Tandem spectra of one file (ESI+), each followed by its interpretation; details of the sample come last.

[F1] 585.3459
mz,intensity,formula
215.127,100,C11H19O4+
216.130,18,
567.333,17,C27H51O12+ (H2O lost)
133.086,15,C6H13O3+
303.179,14,C15H27O6+
259.156,12,
89.060,10,C4H9O2+
221.137,10,C10H21O5+
347.207,9,C17H31O7+
260.151,7,
245.133,7,C19H17+
435.258,5,C21H39O9+
523.307,5,C25H47O11+ (C2H6O2 lost)
210.118,5,
583.373,4,
558.297,4,
-> Likely formula C27H52O13 ([M+H]+, ion C27H53O13+). Confidence 0.90. Elutes at 236 s.
Ranked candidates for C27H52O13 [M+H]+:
- O=C(O)CCCCCCCC(=O)OCCOCCOCCOCCOCCOCCOCCOCCOCCO (in silico) (17%)
- O=C(CCCCCCCC(=O)OCCOCCOCCOCCOCCO)OCCOCCOCCOCCO (in silico) (4%)
- none of these (79%)

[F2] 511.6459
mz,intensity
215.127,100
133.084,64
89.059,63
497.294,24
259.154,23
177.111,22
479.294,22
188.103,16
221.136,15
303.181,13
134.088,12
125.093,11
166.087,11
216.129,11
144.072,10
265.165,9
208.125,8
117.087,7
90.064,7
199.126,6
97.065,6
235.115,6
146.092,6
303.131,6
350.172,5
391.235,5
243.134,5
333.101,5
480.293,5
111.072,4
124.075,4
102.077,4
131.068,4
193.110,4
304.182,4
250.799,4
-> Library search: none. No confident formula. Low-mass fragments fit 97.065 C6H9O+, 89.059 C4H9O2+. Possible markers: 89.059 (polyethylene glycol unit). Elutes at 232 s.

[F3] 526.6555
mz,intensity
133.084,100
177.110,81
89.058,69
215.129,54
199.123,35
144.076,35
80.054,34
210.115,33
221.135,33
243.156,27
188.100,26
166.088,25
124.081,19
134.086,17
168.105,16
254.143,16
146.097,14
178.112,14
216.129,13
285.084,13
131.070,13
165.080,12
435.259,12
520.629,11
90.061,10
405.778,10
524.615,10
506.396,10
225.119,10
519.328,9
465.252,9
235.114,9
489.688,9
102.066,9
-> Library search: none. No confident formula. Low-mass fragments fit 146.097 C10H12N+, 144.076 C5H10N3O2+, 131.070 C6H11O3+. Elutes at 233 s.

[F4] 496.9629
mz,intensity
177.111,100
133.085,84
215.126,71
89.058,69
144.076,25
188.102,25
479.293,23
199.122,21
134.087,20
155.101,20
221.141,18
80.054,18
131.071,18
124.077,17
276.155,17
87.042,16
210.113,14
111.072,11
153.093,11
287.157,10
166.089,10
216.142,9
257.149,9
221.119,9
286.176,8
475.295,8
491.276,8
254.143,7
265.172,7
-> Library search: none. No confident formula. Low-mass fragments fit 144.076 C5H10N3O2+, 131.071 C6H11O3+. Elutes at 230 s.

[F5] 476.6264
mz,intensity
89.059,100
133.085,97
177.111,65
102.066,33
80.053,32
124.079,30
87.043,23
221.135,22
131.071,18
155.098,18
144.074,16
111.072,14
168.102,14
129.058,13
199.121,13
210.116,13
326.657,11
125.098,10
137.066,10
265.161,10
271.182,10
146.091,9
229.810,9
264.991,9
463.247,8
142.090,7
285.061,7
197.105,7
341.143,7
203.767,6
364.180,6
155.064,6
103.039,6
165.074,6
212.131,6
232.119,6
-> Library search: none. No confident formula. Low-mass fragments fit 146.091 C5H12N3O2+, 103.039 C4H7O3+, 89.059 C4H9O2+. Possible markers: 89.059 (polyethylene glycol unit). Elutes at 230 s.

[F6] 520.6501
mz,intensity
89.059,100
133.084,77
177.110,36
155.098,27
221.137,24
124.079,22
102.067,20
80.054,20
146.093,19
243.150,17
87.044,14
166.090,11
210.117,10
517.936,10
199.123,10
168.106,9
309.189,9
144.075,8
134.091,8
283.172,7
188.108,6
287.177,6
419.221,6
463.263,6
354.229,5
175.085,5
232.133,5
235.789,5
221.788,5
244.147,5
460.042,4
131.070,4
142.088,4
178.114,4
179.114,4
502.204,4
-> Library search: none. No confident formula. Low-mass fragments fit 89.059 C4H9O2+, 87.044 C4H7O2+. Possible markers: 89.059 (polyethylene glycol unit). Elutes at 233 s.

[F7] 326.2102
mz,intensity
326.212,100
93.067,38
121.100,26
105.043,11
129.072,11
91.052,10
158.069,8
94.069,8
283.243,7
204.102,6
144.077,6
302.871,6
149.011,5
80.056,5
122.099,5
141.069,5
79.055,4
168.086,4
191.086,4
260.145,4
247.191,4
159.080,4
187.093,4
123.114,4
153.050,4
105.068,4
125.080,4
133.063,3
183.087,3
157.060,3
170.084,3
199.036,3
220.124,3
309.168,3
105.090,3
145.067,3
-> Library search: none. No confident formula. Low-mass fragments fit 141.069 C11H9+, 121.100 C9H13+, 105.090 C5H13O2+, 79.055 C6H7+. Elutes at 229 s.

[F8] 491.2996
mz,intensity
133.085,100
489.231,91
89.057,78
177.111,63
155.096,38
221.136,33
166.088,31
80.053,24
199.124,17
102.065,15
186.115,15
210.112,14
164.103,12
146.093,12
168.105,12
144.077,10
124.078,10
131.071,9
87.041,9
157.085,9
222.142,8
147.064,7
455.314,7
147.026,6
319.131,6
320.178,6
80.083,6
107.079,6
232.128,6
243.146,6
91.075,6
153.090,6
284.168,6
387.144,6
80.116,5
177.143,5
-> Best ion formula, uncertain: C28H43O7+. Another ion of the same compound would help confirm this. Some main peaks are unassigned, so the spectrum may be mixed. Elutes at 231 s.

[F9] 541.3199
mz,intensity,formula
215.127,100,C11H19O4+
177.110,30,
89.059,28,C4H9O2+
133.084,27,
523.309,23,C25H47O11+ (H2O lost)
259.154,15,C13H23O5+
303.175,11,
265.166,11,
216.128,10,
144.075,10,
524.311,10,
166.088,9,
243.150,9,
535.317,9,
528.317,8,
210.113,7,
232.130,7,
320.200,7,
188.106,7,
435.262,6,
283.175,6,C12H27O7+
394.223,6,
233.920,5,
241.145,5,
276.147,5,
267.156,5,
197.777,5,
88.048,5,
383.205,5,
87.042,5,
291.155,5,
223.952,5,
234.999,5,
-> Likely formula C25H48O12 ([M+H]+, ion C25H49O12+). This scan alone may not settle the call. Confidence 0.76. Elutes at 233 s.
Ranked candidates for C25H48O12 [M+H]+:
- O=C(O)CCCCCCCC(=O)OCCOCCOCCOCCOCCOCCOCCOCCO (in silico) (14%)
- none of these (86%)

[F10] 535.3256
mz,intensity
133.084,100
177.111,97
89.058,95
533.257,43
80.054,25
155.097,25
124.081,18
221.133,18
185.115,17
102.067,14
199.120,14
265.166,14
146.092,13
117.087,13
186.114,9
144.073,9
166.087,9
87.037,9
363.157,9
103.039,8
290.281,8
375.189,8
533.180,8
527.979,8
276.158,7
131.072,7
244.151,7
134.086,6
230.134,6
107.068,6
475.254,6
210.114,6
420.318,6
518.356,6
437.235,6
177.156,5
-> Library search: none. No confident formula. Low-mass fragments fit 166.087 C9H12NO2+, 103.039 C4H7O3+. Elutes at 235 s.

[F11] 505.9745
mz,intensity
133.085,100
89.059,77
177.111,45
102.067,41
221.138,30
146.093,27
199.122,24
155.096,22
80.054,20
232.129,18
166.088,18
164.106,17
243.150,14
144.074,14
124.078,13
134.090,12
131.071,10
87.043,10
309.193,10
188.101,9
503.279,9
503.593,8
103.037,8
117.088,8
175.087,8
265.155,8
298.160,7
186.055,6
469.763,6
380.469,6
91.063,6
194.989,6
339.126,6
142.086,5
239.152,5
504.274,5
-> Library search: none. No confident formula. Low-mass fragments fit 131.071 C6H11O3+, 87.043 C4H7O2+. Elutes at 232 s.

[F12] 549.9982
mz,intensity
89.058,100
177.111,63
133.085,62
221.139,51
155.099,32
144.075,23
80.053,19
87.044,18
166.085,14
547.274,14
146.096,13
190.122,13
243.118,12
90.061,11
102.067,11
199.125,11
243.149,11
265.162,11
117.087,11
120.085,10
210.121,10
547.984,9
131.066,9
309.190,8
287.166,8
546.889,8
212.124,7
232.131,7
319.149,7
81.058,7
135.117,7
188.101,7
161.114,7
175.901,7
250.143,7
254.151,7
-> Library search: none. No confident formula. Low-mass fragments fit 146.096 C10H12N+, 135.117 C10H15+, 87.044 C4H7O2+. Elutes at 236 s.

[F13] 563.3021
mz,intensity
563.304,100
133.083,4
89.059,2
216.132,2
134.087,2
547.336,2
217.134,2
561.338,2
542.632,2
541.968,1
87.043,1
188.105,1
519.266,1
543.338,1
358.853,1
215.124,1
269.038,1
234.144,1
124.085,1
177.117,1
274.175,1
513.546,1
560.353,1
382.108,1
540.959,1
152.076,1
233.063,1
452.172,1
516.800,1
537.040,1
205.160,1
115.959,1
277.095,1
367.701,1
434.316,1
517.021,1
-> Best ion formula, uncertain: C25H48NaO12+. Another ion of the same compound would help confirm this. Elutes at 233 s.

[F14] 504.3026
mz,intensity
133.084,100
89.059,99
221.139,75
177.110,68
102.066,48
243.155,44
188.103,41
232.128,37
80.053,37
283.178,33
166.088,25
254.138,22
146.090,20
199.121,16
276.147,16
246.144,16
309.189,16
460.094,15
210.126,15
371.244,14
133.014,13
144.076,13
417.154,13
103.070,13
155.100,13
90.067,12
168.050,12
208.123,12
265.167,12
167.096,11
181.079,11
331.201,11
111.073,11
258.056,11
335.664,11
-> Best ion formula, uncertain: C21H46NO12+. This scan alone may not settle the call. Elutes at 231 s.

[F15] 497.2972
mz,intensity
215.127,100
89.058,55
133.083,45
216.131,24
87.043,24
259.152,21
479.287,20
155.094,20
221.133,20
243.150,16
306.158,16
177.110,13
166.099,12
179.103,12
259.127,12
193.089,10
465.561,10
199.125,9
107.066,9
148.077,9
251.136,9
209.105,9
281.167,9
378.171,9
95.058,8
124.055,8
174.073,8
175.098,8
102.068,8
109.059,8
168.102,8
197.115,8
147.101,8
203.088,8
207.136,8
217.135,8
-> Best ion formula, uncertain: C23H45O11+. This scan alone may not settle the call. Some main peaks are unassigned, so the spectrum may be mixed. Elutes at 232 s.

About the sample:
Sample origin: Homo sapiens
MS platform: maXis impact HD
Study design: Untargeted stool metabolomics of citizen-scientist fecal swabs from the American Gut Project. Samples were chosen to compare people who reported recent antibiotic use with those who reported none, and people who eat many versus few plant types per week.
Extract: 90% ethanol-water
Method: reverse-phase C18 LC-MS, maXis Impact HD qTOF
Material: stool (fecal swab)
Dataset: American Gut Phase 1 - Metabolomics
